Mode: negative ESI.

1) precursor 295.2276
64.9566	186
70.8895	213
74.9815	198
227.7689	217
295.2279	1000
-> Tentative composition C18H31O3-. A better scan would help confirm this. The spectrum may be mixed. Elutes at 130 s. CE 30.

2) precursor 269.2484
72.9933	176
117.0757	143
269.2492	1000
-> Tentative composition C17H33O2-. A better scan would help confirm this. The spectrum may be mixed. Elutes at 130 s. CE 30.

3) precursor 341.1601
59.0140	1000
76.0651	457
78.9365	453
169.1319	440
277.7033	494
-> Tentative composition C17H25O7-. The spectrum may be mixed. Elutes at 130 s. CE 30.

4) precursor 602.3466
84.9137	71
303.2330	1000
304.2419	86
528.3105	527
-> Likely the lipid LPC 20:4 (C28H50NO7P, [M+CH3COO]-). A better scan would help confirm this. (p = 0.76). Elutes at 130 s. CE 30.
Annotated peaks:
528.3105 C27H47NO7P- (C3H6O2 lost)
303.2330 C20H31O2-

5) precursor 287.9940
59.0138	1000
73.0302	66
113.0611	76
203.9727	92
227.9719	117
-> No formula scored well. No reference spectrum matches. Elutes at 131 s. CE 30.

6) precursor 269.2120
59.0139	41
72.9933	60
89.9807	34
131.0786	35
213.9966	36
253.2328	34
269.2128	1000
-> Tentative composition C16H29O3-. Elutes at 131 s. CE 30.

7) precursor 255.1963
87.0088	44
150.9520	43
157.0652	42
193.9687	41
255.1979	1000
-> Tentative composition C15H27O3-. The spectrum may be mixed. Elutes at 131 s. CE 30.

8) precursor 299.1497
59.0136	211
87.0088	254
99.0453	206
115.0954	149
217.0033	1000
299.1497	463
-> Tentative composition C15H23O6-. This ion alone may not settle the call. The spectrum may be mixed. Elutes at 131 s. CE 30.

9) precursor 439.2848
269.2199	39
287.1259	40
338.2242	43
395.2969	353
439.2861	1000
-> Ion C28H39O4-, likely [M-H]- of C28H40O4; structure open. Elutes at 131 s. CE 30.

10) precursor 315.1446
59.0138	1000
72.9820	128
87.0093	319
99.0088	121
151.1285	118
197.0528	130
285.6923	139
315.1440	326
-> Ion formula C15H23O7-; adduct and structure open. A better scan would help confirm this. (p = 0.93). Elutes at 131 s. CE 30.
Annotated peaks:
315.1440 precursor
99.0088 C4H3O3-
87.0093 C3H3O3-
59.0138 C2H3O2-

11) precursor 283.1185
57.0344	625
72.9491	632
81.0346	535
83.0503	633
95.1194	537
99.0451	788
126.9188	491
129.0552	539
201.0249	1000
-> Ion formula C14H19O6-; adduct and structure open. A better scan would help confirm this. (p = 0.93) The spectrum may be mixed. Elutes at 131 s. CE 30.
Annotated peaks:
129.0552 C6H9O3-
99.0451 C5H7O2-
83.0503 C5H7O-
81.0346 C5H5O-
57.0344 C3H5O-

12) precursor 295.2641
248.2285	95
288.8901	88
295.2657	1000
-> Tentative composition C19H35O2-. This ion alone may not settle the call. The spectrum may be mixed. Elutes at 131 s. CE 30.

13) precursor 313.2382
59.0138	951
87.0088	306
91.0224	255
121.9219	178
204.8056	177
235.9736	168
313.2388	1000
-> Tentative composition C18H33O4-. (p = 0.57) The spectrum may be mixed. Elutes at 131 s. CE 30.
Annotated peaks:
313.2388 precursor
87.0088 C3H3O3-
59.0138 C2H3O2-

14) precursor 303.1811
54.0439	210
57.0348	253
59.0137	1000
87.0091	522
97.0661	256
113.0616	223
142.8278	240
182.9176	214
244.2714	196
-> Tentative composition C15H27O6-. (p = 0.79) The spectrum may be mixed. Elutes at 131 s. CE 30.
Annotated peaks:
113.0616 C6H9O2-
97.0661 C6H9O-
87.0091 C3H3O3-
59.0137 C2H3O2-
57.0348 C3H5O-

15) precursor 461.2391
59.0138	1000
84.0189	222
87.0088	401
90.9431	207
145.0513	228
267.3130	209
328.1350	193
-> Tentative composition C22H37O10-. (p = 0.58) The spectrum may be mixed. Elutes at 132 s. CE 30.
Annotated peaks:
145.0513 C6H9O4-
87.0088 C3H3O3-
59.0138 C2H3O2-

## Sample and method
Sample origin: Caenorhabditis elegans
Acquired on: Thermo Orbitrap ID-X Tribrid
Study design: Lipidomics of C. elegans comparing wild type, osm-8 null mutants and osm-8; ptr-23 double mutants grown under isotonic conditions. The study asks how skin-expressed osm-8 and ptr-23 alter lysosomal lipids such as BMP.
Sample: method: negative mode lipidomics, C18; time: day 1 adult; medium: NGM plates with OP50, 51 mM NaCl; genotype: osm-8(dr170) mutant; material: whole worms (day 1 adults)
Dataset: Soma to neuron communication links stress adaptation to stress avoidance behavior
